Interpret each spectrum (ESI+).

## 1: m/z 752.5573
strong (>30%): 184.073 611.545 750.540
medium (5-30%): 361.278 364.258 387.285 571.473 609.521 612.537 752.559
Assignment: Best ion formula, uncertain: C43H79NO7P+. Class: Glycerophospholipids. RT 6.5 min.
Peak assignments: 184.073: C5H15NO4P+ | 571.473: C37H63O4+ | 611.545: C41H71O3+ | 612.537: C40H70NO3+ | 752.559: precursor

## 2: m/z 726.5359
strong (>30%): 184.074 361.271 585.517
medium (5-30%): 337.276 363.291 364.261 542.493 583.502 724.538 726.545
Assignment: Mass differences fit C2H8NO4P to 585.517. RT 6.1 min.

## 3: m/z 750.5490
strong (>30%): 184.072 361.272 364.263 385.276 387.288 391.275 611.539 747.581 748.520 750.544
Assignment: Composition C43H77NO7P+; not identified further. Class: Glycerophospholipids. This scan alone may not settle the call. RT 6.6 min.
Peak assignments: 184.072: C5H15NO4P+ | 361.272: C23H37O3+ | 387.288: C25H39O3+ | 611.539: C41H71O3+ | 750.544: precursor

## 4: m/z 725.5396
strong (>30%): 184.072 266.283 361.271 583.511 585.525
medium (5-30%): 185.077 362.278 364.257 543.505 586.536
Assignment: No annotation. RT 6.5 min.

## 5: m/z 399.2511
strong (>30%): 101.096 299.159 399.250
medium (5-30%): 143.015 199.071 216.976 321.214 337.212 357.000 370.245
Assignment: Best ion formula, uncertain: C18H40O7P+. This scan alone may not settle the call. RT 6.0 min.

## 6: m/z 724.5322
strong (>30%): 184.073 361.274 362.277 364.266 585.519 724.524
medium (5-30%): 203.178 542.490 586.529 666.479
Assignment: Composition C41H75NO7P+; not identified further. Class: Glycerophospholipids. This scan alone may not settle the call. RT 6.3 min.
Peak assignments: 184.073: C5H15NO4P+ | 203.178: C15H23+ | 361.274: C23H37O3+ | 364.266: C25H34NO+ | 724.524: precursor

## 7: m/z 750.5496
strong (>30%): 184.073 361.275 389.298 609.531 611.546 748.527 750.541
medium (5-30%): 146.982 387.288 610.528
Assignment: Composition C43H77NO7P+; not identified further. Class: Glycerophospholipids. This scan alone may not settle the call. RT 6.7 min.
Peak assignments: 184.073: C5H15NO4P+ | 361.275: C23H37O3+ | 387.288: C25H39O3+ | 610.528: C37H73NO3P+ | 750.541: precursor

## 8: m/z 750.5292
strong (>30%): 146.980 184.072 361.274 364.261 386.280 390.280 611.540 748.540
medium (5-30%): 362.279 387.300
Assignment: Unknown. RT 6.3 min.

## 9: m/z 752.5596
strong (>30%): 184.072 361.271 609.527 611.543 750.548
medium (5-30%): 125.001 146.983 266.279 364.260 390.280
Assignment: Best ion formula, uncertain: C43H79NO7P+. Class: Glycerophospholipids. RT 6.4 min.
Peak assignments: 125.001: C2H6O4P+ | 146.983: C4H4O4P+ | 184.072: C5H15NO4P+ | 364.260: C18H39NO4P+ | 611.543: C41H71O3+

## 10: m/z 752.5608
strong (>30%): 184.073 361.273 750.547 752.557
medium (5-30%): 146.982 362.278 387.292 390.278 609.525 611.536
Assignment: Best ion formula, uncertain: C43H79NO7P+. Class: Glycerophospholipids. RT 6.7 min.
Peak assignments: 184.073: C5H15NO4P+ | 361.273: C23H37O3+ | 752.557: precursor

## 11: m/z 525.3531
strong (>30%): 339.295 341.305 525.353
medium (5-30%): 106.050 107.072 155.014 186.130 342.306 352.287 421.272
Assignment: By mass alone: 106.050 C3H8NO3+. RT 6.7 min.

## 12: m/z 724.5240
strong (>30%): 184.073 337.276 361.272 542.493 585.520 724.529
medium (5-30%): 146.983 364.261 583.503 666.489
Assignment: Best ion formula, uncertain: C41H75NO7P+. Class: Glycerophospholipids. RT 6.4 min.
Peak assignments: 184.073: C5H15NO4P+ | 361.272: C23H37O3+ | 542.493: C36H64NO2+ | 666.489: C38H69NO6P+ | 724.529: precursor

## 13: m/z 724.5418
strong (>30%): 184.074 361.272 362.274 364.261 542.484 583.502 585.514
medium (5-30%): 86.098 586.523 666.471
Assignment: By mass alone: 86.098 C5H12N+. RT 6.3 min.

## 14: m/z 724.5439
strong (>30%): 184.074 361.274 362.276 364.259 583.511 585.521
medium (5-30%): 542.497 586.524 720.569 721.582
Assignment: Unassigned. RT 6.2 min.

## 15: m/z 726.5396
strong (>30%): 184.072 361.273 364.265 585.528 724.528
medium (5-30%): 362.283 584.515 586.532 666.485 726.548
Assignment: Best ion formula, uncertain: C41H77NO7P+. RT 6.6 min.
Peak assignments: 184.072: C5H15NO4P+ | 361.273: C23H37O3+ | 364.265: C25H34NO+ | 584.515: C35H71NO3P+ | 585.528: C39H69O3+ | 586.532: C35H73NO3P+ | 666.485: C38H69NO6P+ | 726.548: precursor

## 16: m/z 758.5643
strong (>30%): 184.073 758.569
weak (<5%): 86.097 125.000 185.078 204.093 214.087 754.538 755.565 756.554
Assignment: A weak lead: PC 34:2, C42H80NO8P, [M+H]+. RT 6.3 min.
Peak assignments: 184.073: C5H15NO4P+ | 758.569: precursor

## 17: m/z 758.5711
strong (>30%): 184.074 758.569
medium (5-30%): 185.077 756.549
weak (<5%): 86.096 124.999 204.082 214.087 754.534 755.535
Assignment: A weak lead: PC 34:2, C42H80NO8P, [M+H]+. RT 6.5 min.
Peak assignments: 124.999: C2H6O4P+ | 184.074: C5H15NO4P+ | 214.087: C13H12NO2+ | 758.569: precursor

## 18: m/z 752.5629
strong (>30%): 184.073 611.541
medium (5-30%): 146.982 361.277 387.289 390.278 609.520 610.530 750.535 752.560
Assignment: Best ion formula, uncertain: C43H79NO7P+. Class: Glycerophospholipids. RT 6.5 min.
Peak assignments: 184.073: C5H15NO4P+ | 387.289: C25H39O3+ | 610.530: C37H73NO3P+ | 611.541: C41H71O3+ | 752.560: precursor

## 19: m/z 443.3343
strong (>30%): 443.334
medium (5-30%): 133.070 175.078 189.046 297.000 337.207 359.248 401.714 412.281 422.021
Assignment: Composition C23H48NaO6+; not identified further. This ion alone may not settle the call. RT 6.6 min.

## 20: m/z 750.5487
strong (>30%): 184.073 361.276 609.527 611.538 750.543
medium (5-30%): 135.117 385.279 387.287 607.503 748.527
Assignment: Best ion formula, uncertain: C43H77NO7P+. This scan alone may not settle the call. RT 6.4 min.
Peak assignments: 135.117: C10H15+ | 184.073: C5H15NO4P+ | 387.287: C25H39O3+ | 609.527: C41H69O3+ | 611.538: C41H71O3+ | 750.543: precursor

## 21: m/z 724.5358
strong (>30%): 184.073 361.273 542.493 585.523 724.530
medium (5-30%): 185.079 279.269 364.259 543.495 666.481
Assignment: Unknown. RT 6.2 min.

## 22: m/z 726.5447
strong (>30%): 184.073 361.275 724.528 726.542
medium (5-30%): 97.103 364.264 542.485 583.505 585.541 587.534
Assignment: Best ion formula, uncertain: C41H77NO7P+. RT 6.1 min.
Peak assignments: 97.103: C7H13+ | 184.073: C5H15NO4P+ | 361.275: C23H37O3+ | 583.505: C39H67O3+ | 726.542: precursor

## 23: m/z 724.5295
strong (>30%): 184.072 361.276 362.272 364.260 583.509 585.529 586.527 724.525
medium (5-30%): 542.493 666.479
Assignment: Best ion formula, uncertain: C41H75NO7P+. Class: Glycerophospholipids. RT 6.5 min.
Peak assignments: 184.072: C5H15NO4P+ | 361.276: C23H37O3+ | 364.260: C18H39NO4P+ | 542.493: C36H64NO2+ | 583.509: C39H67O3+ | 724.525: precursor

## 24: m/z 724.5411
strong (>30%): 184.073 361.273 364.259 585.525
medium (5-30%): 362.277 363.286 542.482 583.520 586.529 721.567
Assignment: Mass differences fit C2H8NO4P to 583.520. RT 6.2 min.

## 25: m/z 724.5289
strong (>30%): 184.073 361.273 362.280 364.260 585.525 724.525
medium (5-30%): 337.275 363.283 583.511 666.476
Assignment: Best ion formula, uncertain: C41H75NO7P+. Class: Glycerophospholipids. RT 6.5 min.
Peak assignments: 184.073: C5H15NO4P+ | 337.275: C21H37O3+ | 361.273: C23H37O3+ | 362.280: C19H41NO3P+ | 364.260: C18H39NO4P+ | 583.511: C39H67O3+ | 585.525: C39H69O3+ | 724.525: precursor

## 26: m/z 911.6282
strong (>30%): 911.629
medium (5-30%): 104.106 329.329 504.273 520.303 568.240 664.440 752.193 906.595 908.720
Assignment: Best ion formula, uncertain: C45H92NaO16+. This ion alone may not settle the call. RT 6.2 min.

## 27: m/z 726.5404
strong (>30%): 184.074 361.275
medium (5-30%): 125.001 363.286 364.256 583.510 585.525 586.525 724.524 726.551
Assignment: Best ion formula, uncertain: C41H77NO7P+. RT 6.1 min.
Peak assignments: 125.001: C2H6O4P+ | 184.074: C5H15NO4P+ | 361.275: C23H37O3+ | 583.510: C39H67O3+ | 585.525: C39H69O3+ | 726.551: precursor

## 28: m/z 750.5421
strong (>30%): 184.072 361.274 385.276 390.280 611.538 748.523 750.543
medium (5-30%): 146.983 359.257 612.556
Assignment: Best ion formula, uncertain: C43H77NO7P+. RT 6.7 min.
Peak assignments: 146.983: C4H4O4P+ | 184.072: C5H15NO4P+ | 359.257: C23H35O3+ | 361.274: C23H37O3+ | 385.276: C25H37O3+ | 390.280: C27H36NO+ | 611.538: C41H71O3+ | 750.543: precursor

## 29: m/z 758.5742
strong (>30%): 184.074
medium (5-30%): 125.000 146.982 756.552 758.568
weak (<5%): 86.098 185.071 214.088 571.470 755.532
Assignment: A weak lead: PC 34:2, C42H80NO8P, [M+H]+. RT 6.3 min.
Peak assignments: 125.000: C2H6O4P+ | 184.074: C5H15NO4P+ | 758.568: precursor

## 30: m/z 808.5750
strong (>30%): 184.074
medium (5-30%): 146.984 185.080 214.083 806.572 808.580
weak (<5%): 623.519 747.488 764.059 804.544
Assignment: [M+H]+ of C42H82NO11P; a weak lead is CCCCCCCCCCCCCCCC(=O)OCC(COP(=O)([O-])OCC[N+](C)(C)C)OC(=O)CCCCCCCC1OOC(CCCCCCCC)O1 or something close to it. Class: Glycerophospholipids. This scan alone may not settle the call. RT 6.6 min.
Peak assignments: 146.984: C4H4O4P+ | 184.074: C5H15NO4P+ | 185.080: C9H13O4+ | 214.083: C6H17NO5P+

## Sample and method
Instrument: impact
Sample: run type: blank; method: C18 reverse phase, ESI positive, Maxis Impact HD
Study: Malawi Legume Study
